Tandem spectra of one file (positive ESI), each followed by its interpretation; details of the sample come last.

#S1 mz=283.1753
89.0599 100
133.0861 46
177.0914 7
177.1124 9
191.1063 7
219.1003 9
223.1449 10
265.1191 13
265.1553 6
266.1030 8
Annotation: Tentatively Hexaethylene glycol, OCCOCCOCCOCCOCCOCCO (C12H26O7, [M+H]+). A better scan would help confirm this. Confidence 0.52. Eluted at 3.2 min.
Possible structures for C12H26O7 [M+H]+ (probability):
- Hexaethylene glycol, OCCOCCOCCOCCOCCOCCO (0.52)
- not listed (0.48)
Fragment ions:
- m/z 177.1124 C8H17O4+
- m/z 133.0861 C6H13O3+
- m/z 89.0599 C4H9O2+

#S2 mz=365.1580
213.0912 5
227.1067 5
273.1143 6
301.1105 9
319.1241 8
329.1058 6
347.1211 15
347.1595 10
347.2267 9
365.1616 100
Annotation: Unknown. Eluted at 3.3 min.

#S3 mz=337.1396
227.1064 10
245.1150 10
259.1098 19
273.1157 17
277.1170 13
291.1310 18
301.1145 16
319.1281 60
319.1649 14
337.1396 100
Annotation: Tentative composition C16H21N2O6+. Eluted at 3.3 min.

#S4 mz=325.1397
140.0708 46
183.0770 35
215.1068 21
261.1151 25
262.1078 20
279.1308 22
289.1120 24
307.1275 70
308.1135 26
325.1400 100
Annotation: The ion is C15H21N2O6+. Confidence 0.99. Eluted at 3.3 min.
Fragment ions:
- m/z 325.1400 C15H21N2O6+ (precursor)
- m/z 308.1135 C15H18NO6+ (NH3 lost)
- m/z 262.1078 C14H16NO4+ (CH5NO2 lost)
- m/z 215.1068 C14H15O2+
- m/z 183.0770 C8H11N2O3+
- m/z 140.0708 C7H10NO2+

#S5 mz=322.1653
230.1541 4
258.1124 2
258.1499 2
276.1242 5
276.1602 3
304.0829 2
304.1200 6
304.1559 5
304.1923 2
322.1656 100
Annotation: Ion C17H24NO5+, likely [M+H]+ of C17H23NO5; structure open. Confidence 0.88. Eluted at 3.3 min.
Fragment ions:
- m/z 322.1656 C17H24NO5+ (precursor)
- m/z 304.1559 C17H22NO4+ (H2O lost)
- m/z 276.1602 C16H22NO3+ (CH2O2 lost)
- m/z 276.1242 C15H18NO4+ (C2H6O lost)
- m/z 258.1499 C16H20NO2+ (CH2O2 + H2O lost)
- m/z 258.1124 C15H16NO3+ (C2H8O2 lost)
- m/z 230.1541 C15H20NO+ (C2H4O4 lost)

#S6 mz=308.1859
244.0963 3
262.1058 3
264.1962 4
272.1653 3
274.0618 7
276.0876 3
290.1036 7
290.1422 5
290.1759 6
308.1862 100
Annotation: Tentative composition C17H26NO4+. A better scan would help confirm this. Eluted at 3.4 min.

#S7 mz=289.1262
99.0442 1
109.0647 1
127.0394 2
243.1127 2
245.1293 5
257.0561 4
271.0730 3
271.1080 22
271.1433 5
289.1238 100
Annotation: Low-mass fragments fit 109.0647 C7H9O+, 99.0442 C5H7O2+. Eluted at 3.4 min.

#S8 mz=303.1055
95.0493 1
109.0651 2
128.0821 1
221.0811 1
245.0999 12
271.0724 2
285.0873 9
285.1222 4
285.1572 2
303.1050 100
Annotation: Tentative composition C11H20NaO8+. A better scan would help confirm this. Eluted at 3.5 min.

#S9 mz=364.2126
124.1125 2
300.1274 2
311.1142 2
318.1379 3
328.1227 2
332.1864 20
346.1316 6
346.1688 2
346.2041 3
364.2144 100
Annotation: Ion C20H30NO5+, likely [M+H]+ of C20H29NO5; structure open. Confidence 0.82. Eluted at 3.5 min.
Fragment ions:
- m/z 364.2144 C20H30NO5+ (precursor)
- m/z 332.1864 C19H26NO4+ (CH4O lost)
- m/z 124.1125 C8H14N+

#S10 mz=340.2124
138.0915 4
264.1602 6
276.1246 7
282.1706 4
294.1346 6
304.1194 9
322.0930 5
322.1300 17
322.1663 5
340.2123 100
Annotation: Low-mass fragments fit 138.0915 C8H12NO+. Eluted at 3.5 min.

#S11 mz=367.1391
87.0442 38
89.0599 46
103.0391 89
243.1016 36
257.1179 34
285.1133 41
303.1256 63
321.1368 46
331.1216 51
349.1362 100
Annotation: Ion C18H23O8+, likely [M+H]+ of C18H22O8; structure open. Confidence 0.92. Eluted at 3.5 min.
Fragment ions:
- m/z 285.1133 C17H17O4+ (CH6O4 lost)
- m/z 257.1179 C16H17O3+
- m/z 243.1016 C15H15O3+
- m/z 103.0391 C4H7O3+
- m/z 89.0599 C4H9O2+
- m/z 87.0442 C4H7O2+

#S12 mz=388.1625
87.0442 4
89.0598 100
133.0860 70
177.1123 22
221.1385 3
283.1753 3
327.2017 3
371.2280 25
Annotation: Ion C17H26NO9+, likely [M+NH4]+ of C17H22O9; structure open. Confidence 0.87. Eluted at 3.5 min.
Fragment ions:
- m/z 177.1123 C8H17O4+
- m/z 133.0860 C6H13O3+
- m/z 89.0598 C4H9O2+

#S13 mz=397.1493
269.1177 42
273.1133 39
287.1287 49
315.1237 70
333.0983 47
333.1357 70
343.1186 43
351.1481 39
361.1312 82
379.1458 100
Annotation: Precursor loses 3 H2O to 343.1186. Eluted at 3.6 min.

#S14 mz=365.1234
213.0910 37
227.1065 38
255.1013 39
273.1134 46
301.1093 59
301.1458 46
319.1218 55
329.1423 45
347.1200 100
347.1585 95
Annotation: Tentative composition C18H21O8+. Eluted at 3.6 min.

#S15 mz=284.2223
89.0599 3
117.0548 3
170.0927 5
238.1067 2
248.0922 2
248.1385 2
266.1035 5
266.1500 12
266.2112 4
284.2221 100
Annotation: The ion is C16H30NO3+. Another ion of the same compound would help confirm this. Eluted at 3.6 min.

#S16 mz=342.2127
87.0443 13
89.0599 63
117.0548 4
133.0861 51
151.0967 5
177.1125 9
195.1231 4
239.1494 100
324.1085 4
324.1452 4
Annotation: Ion C14H32NO8+, likely [M+NH4]+ of C14H28O8; structure open. Confidence 0.85. Eluted at 3.7 min.
Possible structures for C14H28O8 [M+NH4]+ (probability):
- COC(=O)CCOCCOCCOCCOCCOCCO (0.05)
- CC(C)(OCCOCCOCCOCCOCCO)C(=O)O (in silico) (0.04)
- formylmethyl hexaethylene glycol, O=CCOCCOCCOCCOCCOCCOCCO (0.03)
- not listed (0.88)
Fragment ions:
- m/z 239.1494 C10H23O6+
- m/z 177.1125 C8H17O4+
- m/z 151.0967 C6H15O4+
- m/z 133.0861 C6H13O3+
- m/z 89.0599 C4H9O2+
- m/z 87.0443 C4H7O2+

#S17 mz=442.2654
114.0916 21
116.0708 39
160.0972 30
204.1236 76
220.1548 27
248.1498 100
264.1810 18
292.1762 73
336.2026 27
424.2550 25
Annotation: Tentative composition C19H40NO10+. A better scan would help confirm this. Confidence 0.82. Eluted at 3.7 min.
Fragment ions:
- m/z 424.2550 C19H38NO9+ (H2O lost)
- m/z 336.2026 C15H30NO7+
- m/z 292.1762 C13H26NO6+
- m/z 264.1810 C12H26NO5+
- m/z 248.1498 C11H22NO5+
- m/z 220.1548 C10H22NO4+
- m/z 204.1236 C9H18NO4+
- m/z 160.0972 C7H14NO3+
- m/z 116.0708 C5H10NO2+
- m/z 114.0916 C6H12NO+

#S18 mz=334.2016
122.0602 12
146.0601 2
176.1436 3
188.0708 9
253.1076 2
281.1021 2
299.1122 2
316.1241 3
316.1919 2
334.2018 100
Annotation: Tentative composition C19H28NO4+. Confidence 0.75. Eluted at 3.7 min.
Fragment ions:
- m/z 334.2018 C19H28NO4+ (precursor)
- m/z 316.1919 C19H26NO3+ (H2O lost)
- m/z 188.0708 C11H10NO2+
- m/z 176.1436 C12H18N+
- m/z 146.0601 C9H8NO+
- m/z 122.0602 C7H8NO+

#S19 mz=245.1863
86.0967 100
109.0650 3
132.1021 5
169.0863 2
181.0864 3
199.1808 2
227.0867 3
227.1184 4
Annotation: Tentatively H-Leu-Ile-OH, CCC(C)C(NC(=O)C(N)CC(C)C)C(=O)O or a related isomer (C12H24N2O3, [M+H]+). Likely class: Carboxylic acids and derivatives. Confidence 0.51. Eluted at 3.8 min.
Possible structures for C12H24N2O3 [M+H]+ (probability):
- Isoleucylisoleucine, CCC(C)C(N)C(=O)NC(C(=O)O)C(C)CC (0.06)
- Leucylleucine, CC(C)CC(N)C(=O)NC(CC(C)C)C(=O)O (0.05)
- H-Leu-Ile-OH, CCC(C)C(NC(=O)C(N)CC(C)C)C(=O)O (0.05)
- H-Ile-Leu-OH, CCC(C)C(N)C(=O)NC(CC(C)C)C(=O)O (0.04)
- not listed (0.80)
Fragment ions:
- m/z 132.1021 C6H14NO2+
- m/z 86.0967 C5H12N+

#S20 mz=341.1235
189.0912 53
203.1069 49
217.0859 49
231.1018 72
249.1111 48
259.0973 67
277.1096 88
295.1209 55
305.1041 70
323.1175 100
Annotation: Ion C16H21O8+, likely [M+H]+ of C16H20O8; structure open. Confidence 0.95. Eluted at 3.8 min.
Fragment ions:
- m/z 259.0973 C15H15O4+ (CH6O4 lost)
- m/z 231.1018 C14H15O3+
- m/z 217.0859 C13H13O3+
- m/z 203.1069 C13H15O2+
- m/z 189.0912 C12H13O2+

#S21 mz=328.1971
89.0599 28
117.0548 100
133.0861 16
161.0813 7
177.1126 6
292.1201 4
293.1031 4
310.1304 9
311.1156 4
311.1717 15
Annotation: Tentatively COC(=O)COCCOCCOCCOCCOCCO or a related isomer (C13H26O8, [M+NH4]+). Confidence 0.52. Eluted at 3.8 min.
Possible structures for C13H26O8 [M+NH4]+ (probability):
- COC(=O)COCCOCCOCCOCCOCCO (0.24)
- not listed (0.76)
Fragment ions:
- m/z 177.1126 C8H17O4+
- m/z 161.0813 C7H13O4+
- m/z 133.0861 C6H13O3+
- m/z 117.0548 C5H9O3+
- m/z 89.0599 C4H9O2+

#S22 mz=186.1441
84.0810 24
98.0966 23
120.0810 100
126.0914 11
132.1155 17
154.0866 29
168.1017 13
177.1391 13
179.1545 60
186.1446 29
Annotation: Unassigned. Eluted at 3.8 min.

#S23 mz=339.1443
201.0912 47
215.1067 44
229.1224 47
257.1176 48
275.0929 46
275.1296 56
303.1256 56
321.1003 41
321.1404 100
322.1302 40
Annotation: Ion C17H23O7+, likely [M+H]+ of C17H22O7; structure open. Confidence 0.93. Eluted at 3.9 min.
Fragment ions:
- m/z 257.1176 C16H17O3+ (CH6O4 lost)
- m/z 229.1224 C15H17O2+
- m/z 215.1067 C14H15O2+
- m/z 201.0912 C13H13O2+

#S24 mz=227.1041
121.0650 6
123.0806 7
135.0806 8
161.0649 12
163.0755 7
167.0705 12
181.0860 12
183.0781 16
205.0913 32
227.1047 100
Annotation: Low-mass fragments fit 135.0806 C9H11O+, 123.0806 C8H11O+, 121.0650 C8H9O+. Eluted at 3.9 min.

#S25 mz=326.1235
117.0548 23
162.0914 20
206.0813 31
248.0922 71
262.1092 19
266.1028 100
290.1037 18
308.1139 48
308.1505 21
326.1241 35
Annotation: Tentatively O=C(O)CCCC(NC(Cc1ccc(O)cc1)C(=O)O)C(=O)O or a related isomer (C15H19NO7, [M+H]+). Confidence 0.57. Eluted at 3.9 min.
Possible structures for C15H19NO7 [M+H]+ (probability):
- O=C(O)CCCC(NC(Cc1ccc(O)cc1)C(=O)O)C(=O)O (0.28)
- CC(=O)OC(C)C(NC(Cc1ccc(O)cc1)C(=O)O)C(=O)O (0.18)
- not listed (0.54)
Fragment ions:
- m/z 326.1241 C15H20NO7+ (precursor)
- m/z 308.1139 C15H18NO6+ (H2O lost)
- m/z 290.1037 C15H16NO5+ (2 H2O lost)
- m/z 266.1028 C13H16NO5+ (C2H4O2 lost)
- m/z 248.0922 C13H14NO4+ (C2H6O3 lost)
- m/z 206.0813 C11H12NO3+
- m/z 162.0914 C10H12NO+
- m/z 117.0548 C5H9O3+

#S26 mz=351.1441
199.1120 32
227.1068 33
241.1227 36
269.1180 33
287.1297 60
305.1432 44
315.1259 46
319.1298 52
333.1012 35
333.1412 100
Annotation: No confident match or formula. Eluted at 3.9 min.

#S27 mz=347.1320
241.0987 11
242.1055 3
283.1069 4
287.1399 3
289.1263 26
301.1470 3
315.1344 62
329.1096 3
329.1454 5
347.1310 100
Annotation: Tentative composition C13H24NaO9+. Another ion of the same compound would help confirm this. Eluted at 3.9 min.

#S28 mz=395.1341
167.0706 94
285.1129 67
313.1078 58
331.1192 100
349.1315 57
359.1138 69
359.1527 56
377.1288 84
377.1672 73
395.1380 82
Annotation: Ion C19H23O9+, likely [M+H]+ of C19H22O9; structure open. Confidence 0.86. Eluted at 3.9 min.
Fragment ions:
- m/z 395.1380 C19H23O9+ (precursor)
- m/z 359.1138 C19H19O7+ (2 H2O lost)
- m/z 331.1192 C18H19O6+ (CH2O2 + H2O lost)
- m/z 313.1078 C18H17O5+ (CH6O4 lost)
- m/z 285.1129 C17H17O4+
- m/z 167.0706 C9H11O3+

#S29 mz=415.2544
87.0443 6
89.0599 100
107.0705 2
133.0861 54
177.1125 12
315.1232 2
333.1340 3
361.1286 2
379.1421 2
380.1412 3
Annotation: Tentatively Nonaethylene glycol, OCCOCCOCCOCCOCCOCCOCCOCCOCCO (C18H38O10, [M+H]+). Likely class: Organooxygen compounds. Confidence 0.64. Eluted at 3.9 min.
Possible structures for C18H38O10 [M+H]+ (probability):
- Nonaethylene glycol, OCCOCCOCCOCCOCCOCCOCCOCCOCCO (0.64)
- not listed (0.36)
Fragment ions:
- m/z 177.1125 C8H17O4+
- m/z 133.0861 C6H13O3+
- m/z 89.0599 C4H9O2+
- m/z 87.0443 C4H7O2+

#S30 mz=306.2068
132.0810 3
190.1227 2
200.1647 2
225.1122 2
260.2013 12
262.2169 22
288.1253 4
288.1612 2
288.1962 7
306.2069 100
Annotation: Ion C18H28NO3+, likely [M+H]+ of C18H27NO3; structure open. Confidence 0.70. Eluted at 4.0 min.
Fragment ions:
- m/z 306.2069 C18H28NO3+ (precursor)
- m/z 288.1962 C18H26NO2+ (H2O lost)
- m/z 262.2169 C17H28NO+ (CO2 lost)
- m/z 260.2013 C17H26NO+ (CH2O2 lost)
- m/z 200.1647 C11H22NO2+
- m/z 190.1227 C12H16NO+
- m/z 132.0810 C9H10N+

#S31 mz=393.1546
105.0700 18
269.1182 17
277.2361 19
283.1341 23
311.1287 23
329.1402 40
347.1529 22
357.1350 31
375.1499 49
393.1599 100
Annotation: Low-mass fragments fit 105.0700 C8H9+. Eluted at 4.1 min.

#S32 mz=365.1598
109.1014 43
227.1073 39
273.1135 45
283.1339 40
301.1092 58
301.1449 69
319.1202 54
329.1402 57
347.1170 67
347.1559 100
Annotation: Ion C19H25O7+, likely [M+H]+ of C19H24O7; structure open. Confidence 0.87. Eluted at 4.1 min.
Fragment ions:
- m/z 301.1449 C18H21O4+ (CH2O2 + H2O lost)
- m/z 283.1339 C18H19O3+ (CH6O4 lost)
- m/z 273.1135 C16H17O4+ (C3H8O3 lost)
- m/z 227.1073 C15H15O2+
- m/z 109.1014 C8H13+

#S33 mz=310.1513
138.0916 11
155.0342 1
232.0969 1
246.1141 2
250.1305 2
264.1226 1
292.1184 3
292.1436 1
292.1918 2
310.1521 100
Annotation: Precursor loses C2H4O2 to 250.1305. Low-mass fragments fit 138.0916 C8H12NO+. Eluted at 4.1 min.

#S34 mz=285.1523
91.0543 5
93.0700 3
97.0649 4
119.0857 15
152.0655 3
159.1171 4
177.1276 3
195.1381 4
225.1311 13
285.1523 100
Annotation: Tentative composition C15H25O3S+. Confidence 0.85. Eluted at 4.1 min.
Fragment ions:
- m/z 285.1523 C15H25O3S+ (precursor)
- m/z 225.1311 C13H21OS+ (C2H4O2 lost)
- m/z 195.1381 C12H19O2+ (C3H6OS lost)
- m/z 177.1276 C12H17O+
- m/z 159.1171 C12H15+
- m/z 152.0655 C9H12S+•
- m/z 119.0857 C9H11+
- m/z 97.0649 C6H9O+
- m/z 93.0700 C7H9+
- m/z 91.0543 C7H7+

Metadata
Source given for the study: environmental samples
Acquired on: Q Exactive
Material: coastal water dissolved organic matter (PPL extract)
Study: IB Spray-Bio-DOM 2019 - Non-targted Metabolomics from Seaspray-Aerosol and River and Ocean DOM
